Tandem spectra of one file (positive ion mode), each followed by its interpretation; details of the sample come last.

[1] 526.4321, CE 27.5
m_z=80.949 h=15 | m_z=89.060 h=100 | m_z=90.977 h=8 | m_z=97.006 h=17 | m_z=97.009 h=16 | m_z=128.954 h=35 | m_z=133.086 h=91 | m_z=177.112 h=19 | m_z=216.923 h=15 | m_z=244.851 h=8 | m_z=278.689 h=9 | m_z=297.946 h=8 | m_z=327.202 h=17 assignment=C14H31O8+ | m_z=446.786 h=7
Identity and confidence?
Best ion formula, uncertain: C27H60NO8+. The call may need more than this one scan. tR 434 s.
Structure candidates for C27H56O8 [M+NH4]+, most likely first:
CCCCCCCCCCCCCOCCOCCOCCOCCOCCOCCOCCO 0.28
CC(C)CCCCCCCCCCOCCOCCOCCOCCOCCOCCOCCO 0.03
none of these 0.69

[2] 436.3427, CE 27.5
m_z=57.071 h=16 assignment=C4H9+ | m_z=71.086 h=31 assignment=C5H11+ | m_z=89.060 h=2 | m_z=96.922 h=6 | m_z=97.008 h=3 | m_z=106.951 h=2 | m_z=113.133 h=3 | m_z=149.024 h=100 assignment=C8H5O3+ | m_z=164.921 h=13 | m_z=167.034 h=34 assignment=C8H7O4+ | m_z=191.071 h=14 assignment=C11H11O3+ | m_z=209.081 h=19 assignment=C11H13O4+ | m_z=232.908 h=14
Best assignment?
[M+NH4]+ of C26H42O4; a weak lead is Diisononyl phthalate, CC(C)CCCCCCOC(=O)c1ccccc1C(=O)OCCCCCCC(C)C or something close to it. tR 402 s.
Structure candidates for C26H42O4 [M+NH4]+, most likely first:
Diisononyl phthalate, CC(C)CCCCCCOC(=O)c1ccccc1C(=O)OCCCCCCC(C)C 0.27
3-O-pentadecyl 1-O-propyl benzene-1,3-dicarboxylate, CCCCCCCCCCCCCCCOC(=O)c1cccc(C(=O)OCCC)c1 0.03
Dinonyl phthalate, CCCCCCCCCOC(=O)c1ccccc1C(=O)OCCCCCCCCC 0.03
Octyl decyl phthalate, CCCCCCCCCCOC(=O)c1ccccc1C(=O)OCCCCCCCC 0.03
none of these 0.64

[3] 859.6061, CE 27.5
m_z=72.954 h=3 | m_z=97.006 h=9 | m_z=97.009 h=6 | m_z=100.105 h=2 | m_z=104.111 h=3 | m_z=128.047 h=3 | m_z=158.964 h=4 | m_z=190.110 h=3 | m_z=226.953 h=4 | m_z=233.846 h=3 | m_z=251.193 h=3 | m_z=262.171 h=3 | m_z=267.811 h=3 | m_z=276.972 h=3 | m_z=301.142 h=11 assignment=C16H22NaO4+ | m_z=326.913 h=3 | m_z=329.173 h=3 | m_z=413.267 h=83 assignment=C24H38NaO4+ | m_z=469.330 h=100 assignment=C28H46NaO4+ | m_z=469.364 h=5 | m_z=470.259 h=3 | m_z=500.845 h=3 | m_z=510.356 h=4 | m_z=519.715 h=3 | m_z=604.362 h=3
Identity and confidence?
[2M+Na]+ of C26H42O4; a weak lead is Diisononyl phthalate, CC(C)CCCCCCOC(=O)c1ccccc1C(=O)OCCCCCCC(C)C or something close to it. This ion alone may not settle the call. tR 437 s.

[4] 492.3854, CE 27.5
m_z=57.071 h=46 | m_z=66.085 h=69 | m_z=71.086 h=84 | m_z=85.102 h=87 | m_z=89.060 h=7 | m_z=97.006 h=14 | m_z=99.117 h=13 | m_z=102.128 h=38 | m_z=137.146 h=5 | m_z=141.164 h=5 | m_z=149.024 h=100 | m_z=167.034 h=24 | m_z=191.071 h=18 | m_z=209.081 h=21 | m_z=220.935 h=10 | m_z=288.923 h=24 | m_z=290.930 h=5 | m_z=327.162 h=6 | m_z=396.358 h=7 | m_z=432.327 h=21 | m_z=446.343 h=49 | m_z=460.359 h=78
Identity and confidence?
By mass alone: 141.164 C10H21+, 102.128 C6H16N+, 99.117 C7H15+, 89.060 C4H9O2+, 85.102 C6H13+, 71.086 C5H11+. No confident formula. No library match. The spectrum may be mixed. tR 483 s.

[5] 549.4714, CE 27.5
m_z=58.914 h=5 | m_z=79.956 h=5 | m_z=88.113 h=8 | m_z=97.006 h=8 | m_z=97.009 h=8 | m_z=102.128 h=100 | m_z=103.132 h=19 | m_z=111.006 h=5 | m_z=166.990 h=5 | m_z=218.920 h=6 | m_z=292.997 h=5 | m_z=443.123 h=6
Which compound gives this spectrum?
By mass alone: 102.128 C6H16N+, 88.113 C5H14N+. No confident formula. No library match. tR 461 s.

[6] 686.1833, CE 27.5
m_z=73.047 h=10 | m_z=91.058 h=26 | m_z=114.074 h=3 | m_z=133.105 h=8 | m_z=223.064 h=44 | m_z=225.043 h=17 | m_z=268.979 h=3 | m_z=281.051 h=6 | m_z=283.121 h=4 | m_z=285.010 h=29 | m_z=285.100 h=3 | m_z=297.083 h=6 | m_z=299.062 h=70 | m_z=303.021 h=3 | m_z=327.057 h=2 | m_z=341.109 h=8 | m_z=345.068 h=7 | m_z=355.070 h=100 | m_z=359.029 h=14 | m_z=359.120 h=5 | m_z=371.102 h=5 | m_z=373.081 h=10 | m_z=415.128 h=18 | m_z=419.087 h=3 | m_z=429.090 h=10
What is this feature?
Reads as siloxane background ion. tR 494 s.

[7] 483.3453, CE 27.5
m_z=65.950 h=2 | m_z=65.952 h=2 | m_z=89.060 h=1 | m_z=90.977 h=1 | m_z=97.008 h=1 | m_z=133.086 h=1 | m_z=134.090 h=1 | m_z=171.006 h=2 | m_z=329.173 h=6 assignment=C18H26NaO4+ | m_z=343.188 h=3 assignment=C19H28NaO4+ | m_z=483.346 h=100 assignment=C29H48NaO4+ (precursor)
Best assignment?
[M+Na]+ of C29H48O4; a weak lead is 1-O-decyl 2-O-(9-methyldecyl) benzene-1,2-dicarboxylate, CCCCCCCCCCOC(=O)c1ccccc1C(=O)OCCCCCCCCC(C)C or something close to it. tR 468 s.
Structure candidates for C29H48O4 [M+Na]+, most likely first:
1-O-decyl 2-O-undecyl benzene-1,2-dicarboxylate, CCCCCCCCCCCOC(=O)c1ccccc1C(=O)OCCCCCCCCCC 0.30
1-O-decyl 2-O-(9-methyldecyl) benzene-1,2-dicarboxylate, CCCCCCCCCCOC(=O)c1ccccc1C(=O)OCCCCCCCCC(C)C 0.17
2-O-(8-methylnonyl) 1-O-undecyl benzene-1,2-dicarboxylate, CCCCCCCCCCCOC(=O)c1ccccc1C(=O)OCCCCCCCC(C)C 0.10
CC(C)CCCCCCCCOC(=O)c1ccccc1C(=O)OCCCCCCCC(C)C 0.08
none of these 0.35

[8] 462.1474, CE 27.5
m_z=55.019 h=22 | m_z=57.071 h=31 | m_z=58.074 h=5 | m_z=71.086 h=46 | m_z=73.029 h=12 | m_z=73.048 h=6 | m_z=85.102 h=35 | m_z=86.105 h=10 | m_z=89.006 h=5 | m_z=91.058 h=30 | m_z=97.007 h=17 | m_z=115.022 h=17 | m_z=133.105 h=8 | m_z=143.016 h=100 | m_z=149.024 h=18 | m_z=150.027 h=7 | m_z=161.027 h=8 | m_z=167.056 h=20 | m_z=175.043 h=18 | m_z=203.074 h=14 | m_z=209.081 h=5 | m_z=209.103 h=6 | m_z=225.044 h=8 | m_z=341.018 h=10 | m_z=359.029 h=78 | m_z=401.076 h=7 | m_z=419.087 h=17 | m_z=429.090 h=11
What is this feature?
By mass alone: 85.102 C6H13+, 73.029 C3H5O2+, 71.086 C5H11+. No confident formula. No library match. The spectrum may be mixed. tR 492 s.

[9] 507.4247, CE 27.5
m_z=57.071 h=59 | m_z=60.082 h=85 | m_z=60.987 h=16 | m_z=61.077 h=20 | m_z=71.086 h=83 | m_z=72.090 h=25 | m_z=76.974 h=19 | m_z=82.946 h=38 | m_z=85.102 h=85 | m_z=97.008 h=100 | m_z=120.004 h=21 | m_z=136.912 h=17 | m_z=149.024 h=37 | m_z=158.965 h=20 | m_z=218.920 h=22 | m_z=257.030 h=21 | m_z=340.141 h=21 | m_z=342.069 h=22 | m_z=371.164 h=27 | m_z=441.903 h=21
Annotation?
The ion is C31H56NO4+. The selected precursor is its M+1 isotope peak. tR 450 s.

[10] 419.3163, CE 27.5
m_z=54.030 h=6 | m_z=55.899 h=6 | m_z=57.071 h=40 assignment=C4H9+ | m_z=71.086 h=100 assignment=C5H11+ | m_z=80.949 h=10 | m_z=82.946 h=9 | m_z=84.969 h=6 | m_z=85.102 h=65 assignment=C6H13+ | m_z=97.006 h=32 | m_z=118.911 h=7 | m_z=123.142 h=8 | m_z=127.149 h=10 assignment=C9H19+ | m_z=149.024 h=64 assignment=C8H5O3+ | m_z=164.921 h=23 | m_z=167.034 h=9 assignment=C8H7O4+ | m_z=209.081 h=20 assignment=C11H13O4+ | m_z=222.780 h=8 | m_z=224.877 h=17 | m_z=225.235 h=8 | m_z=251.048 h=7 | m_z=307.110 h=10 | m_z=344.380 h=7 | m_z=379.412 h=8
Best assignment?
Best ion formula, uncertain: C26H43O4+. This ion alone may not settle the call. tR 495 s.

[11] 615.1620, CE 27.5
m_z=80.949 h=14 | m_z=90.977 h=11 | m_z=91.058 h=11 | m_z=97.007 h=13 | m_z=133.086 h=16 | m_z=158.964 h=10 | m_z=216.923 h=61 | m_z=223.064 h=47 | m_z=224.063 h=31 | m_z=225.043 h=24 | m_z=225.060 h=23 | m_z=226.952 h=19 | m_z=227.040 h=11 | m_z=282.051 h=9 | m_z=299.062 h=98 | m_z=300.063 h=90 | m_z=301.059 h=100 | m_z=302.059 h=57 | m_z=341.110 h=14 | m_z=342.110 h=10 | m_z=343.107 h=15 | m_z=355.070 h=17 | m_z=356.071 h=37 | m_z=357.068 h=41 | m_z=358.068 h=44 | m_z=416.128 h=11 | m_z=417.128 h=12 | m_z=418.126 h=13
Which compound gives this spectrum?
By mass alone: 133.086 C6H13O3+. No confident formula. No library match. tR 419 s.

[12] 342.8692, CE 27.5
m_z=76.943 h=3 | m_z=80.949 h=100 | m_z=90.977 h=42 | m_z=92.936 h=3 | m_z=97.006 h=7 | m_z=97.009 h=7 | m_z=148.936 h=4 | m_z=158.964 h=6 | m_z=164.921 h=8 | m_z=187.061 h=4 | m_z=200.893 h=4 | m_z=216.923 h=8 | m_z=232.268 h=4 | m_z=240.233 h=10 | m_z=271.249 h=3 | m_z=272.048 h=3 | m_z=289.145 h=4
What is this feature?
Reads as inorganic or metal-containing ion. tR 515 s.

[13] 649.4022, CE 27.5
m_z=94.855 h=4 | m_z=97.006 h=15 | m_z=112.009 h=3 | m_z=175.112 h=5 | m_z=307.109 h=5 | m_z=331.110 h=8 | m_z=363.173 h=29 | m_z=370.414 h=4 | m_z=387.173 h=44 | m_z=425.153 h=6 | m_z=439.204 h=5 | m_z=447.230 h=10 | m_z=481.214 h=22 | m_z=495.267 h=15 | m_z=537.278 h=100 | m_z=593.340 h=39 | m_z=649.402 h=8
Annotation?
Neutral losses: C4H8 to 593.340. Ranked ion formulas (unconfirmed): C42H53N2O4+, score 0.13. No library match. tR 460 s.

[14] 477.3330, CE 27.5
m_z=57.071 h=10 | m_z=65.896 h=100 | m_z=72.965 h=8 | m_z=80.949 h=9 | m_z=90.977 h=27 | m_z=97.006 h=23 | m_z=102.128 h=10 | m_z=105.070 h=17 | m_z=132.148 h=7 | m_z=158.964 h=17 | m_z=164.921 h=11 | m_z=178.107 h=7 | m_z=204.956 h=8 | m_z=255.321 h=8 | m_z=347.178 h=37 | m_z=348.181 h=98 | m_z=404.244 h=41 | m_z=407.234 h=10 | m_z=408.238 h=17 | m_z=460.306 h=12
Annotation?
Best ion formula, uncertain: C28H47NO3P+. The selected precursor is its M+1 isotope peak. tR 410 s.

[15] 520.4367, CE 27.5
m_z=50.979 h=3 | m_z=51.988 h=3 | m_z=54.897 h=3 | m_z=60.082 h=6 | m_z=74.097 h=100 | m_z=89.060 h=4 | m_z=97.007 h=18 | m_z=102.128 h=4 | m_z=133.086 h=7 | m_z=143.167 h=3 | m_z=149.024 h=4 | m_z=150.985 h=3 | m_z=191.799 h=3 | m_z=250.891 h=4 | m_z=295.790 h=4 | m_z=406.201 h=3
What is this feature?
Ranked ion formulas (unconfirmed): C32H58NO4+, score 0.86. Under C32H58NO4+: fragments: 74.097 C4H12N+, 60.082 C3H10N+. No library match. tR 463 s.

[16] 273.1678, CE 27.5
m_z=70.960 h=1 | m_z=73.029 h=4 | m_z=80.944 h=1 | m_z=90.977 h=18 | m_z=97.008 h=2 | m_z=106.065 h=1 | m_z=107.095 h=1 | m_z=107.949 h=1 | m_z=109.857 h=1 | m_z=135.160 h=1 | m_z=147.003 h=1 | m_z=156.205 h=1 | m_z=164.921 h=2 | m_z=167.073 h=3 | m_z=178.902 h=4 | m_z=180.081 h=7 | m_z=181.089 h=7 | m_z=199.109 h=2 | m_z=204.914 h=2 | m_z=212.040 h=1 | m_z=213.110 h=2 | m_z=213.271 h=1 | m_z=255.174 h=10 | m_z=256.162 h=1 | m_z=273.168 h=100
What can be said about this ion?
The ion is C12H26NaO5+. This ion alone may not settle the call. tR 517 s.

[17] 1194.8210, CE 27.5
m_z=83.050 h=3 | m_z=163.112 h=4 | m_z=205.122 h=3 | m_z=219.175 h=36 assignment=C15H23O+ | m_z=259.170 h=4 assignment=C17H23O2+ | m_z=415.176 h=11 assignment=C23H27O7+ | m_z=471.239 h=5 assignment=C27H35O7+ | m_z=527.302 h=5 | m_z=563.229 h=100 | m_z=619.291 h=47 | m_z=675.354 h=48 assignment=C40H51O9+ | m_z=711.281 h=8 | m_z=729.291 h=15 assignment=C41H45O12+ | m_z=731.417 h=54 assignment=C44H59O9+ | m_z=767.343 h=4 | m_z=787.478 h=18 assignment=C48H67O9+ | m_z=823.407 h=3 | m_z=843.542 h=14 assignment=C52H75O9+ | m_z=879.467 h=3 | m_z=899.605 h=14 assignment=C56H83O9+
Best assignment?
Best ion formula, uncertain: C73H112NO12+. tR 520 s.

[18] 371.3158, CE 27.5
m_z=57.071 h=15 assignment=C4H9+ | m_z=71.086 h=33 assignment=C5H11+ | m_z=73.048 h=14 | m_z=89.060 h=4 | m_z=90.977 h=7 | m_z=91.058 h=44 | m_z=97.005 h=9 | m_z=97.009 h=12 | m_z=98.920 h=4 | m_z=101.060 h=36 assignment=C5H9O2+ | m_z=107.967 h=5 | m_z=111.045 h=33 assignment=C6H7O2+ | m_z=114.074 h=5 | m_z=129.055 h=100 assignment=C6H9O3+ | m_z=133.105 h=12 | m_z=147.066 h=96 assignment=C6H11O4+ | m_z=151.116 h=4 | m_z=171.102 h=21 assignment=C9H15O3+ | m_z=189.113 h=9 assignment=C9H17O4+ | m_z=231.160 h=13 assignment=C12H23O4+ | m_z=268.265 h=7 | m_z=285.010 h=35 | m_z=288.080 h=4 | m_z=299.061 h=5 | m_z=303.020 h=6 | m_z=326.342 h=5 | m_z=345.068 h=6 | m_z=355.071 h=6
Which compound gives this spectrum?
[M+H]+ of C22H42O4; best candidate, uncertain: Di(2-ethylhexyl) adipate, CCCCC(CC)COC(=O)CCCCC(=O)OCC(CC)CCCC. tR 423 s.
Structure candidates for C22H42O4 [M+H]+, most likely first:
Di(2-ethylhexyl) adipate, CCCCC(CC)COC(=O)CCCCC(=O)OCC(CC)CCCC 0.66
Dioctyl adipate, CCCCCCCCOC(=O)CCCCC(=O)OCCCCCCCC 0.08
none of these 0.26

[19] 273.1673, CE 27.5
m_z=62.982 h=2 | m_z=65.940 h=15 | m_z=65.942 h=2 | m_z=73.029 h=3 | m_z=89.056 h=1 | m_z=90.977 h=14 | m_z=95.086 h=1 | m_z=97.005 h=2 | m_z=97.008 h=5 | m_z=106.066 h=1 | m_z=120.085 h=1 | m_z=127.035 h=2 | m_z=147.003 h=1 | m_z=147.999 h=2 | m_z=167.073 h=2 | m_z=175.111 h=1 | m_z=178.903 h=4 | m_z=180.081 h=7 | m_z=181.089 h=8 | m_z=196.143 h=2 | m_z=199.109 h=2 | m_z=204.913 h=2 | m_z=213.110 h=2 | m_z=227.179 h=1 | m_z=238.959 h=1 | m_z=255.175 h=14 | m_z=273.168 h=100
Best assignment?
The ion is C12H26NaO5+. This ion alone may not settle the call. tR 431 s.

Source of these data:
Source: Homo sapiens
MS platform: Thermo Q Exactive Orbitrap
Time: day 19
Treatment: adipogenic differentiation cocktail
Material: Adipocyte spheroids
Method: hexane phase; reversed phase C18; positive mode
Extract: hexane phase
Strain: TERT-hWA
Title: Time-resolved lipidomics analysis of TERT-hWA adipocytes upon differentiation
